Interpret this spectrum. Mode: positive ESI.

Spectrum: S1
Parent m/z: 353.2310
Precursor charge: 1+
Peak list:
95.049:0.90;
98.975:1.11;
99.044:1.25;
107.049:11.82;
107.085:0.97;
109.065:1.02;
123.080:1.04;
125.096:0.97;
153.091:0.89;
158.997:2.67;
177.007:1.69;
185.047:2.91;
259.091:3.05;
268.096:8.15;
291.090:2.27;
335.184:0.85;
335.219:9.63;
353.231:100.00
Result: C18H34NaO5+; most likely C18H34O5 as [M+Na]+. No structure assigned. This scan alone may not settle the call. Confidence 0.90. tR 167 s.
Assigned peaks: m/z 353.231 precursor; m/z 335.219 C18H32NaO4+ (loss of H2O); m/z 153.091 C9H13O2+; m/z 109.065 C7H9O+; m/z 107.085 C8H11+; m/z 107.049 C7H7O+; m/z 99.044 C5H7O2+; m/z 95.049 C6H7O+

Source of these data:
Organism or sample type: Homo sapiens
Mass spectrometer: Q Exactive
Sample: method: C18 positive ESI, Q Exactive; extract: ethanol-water (9:1); clinical group: healthy; material: anal region
Data set: Amerindians UrbanizationGradient
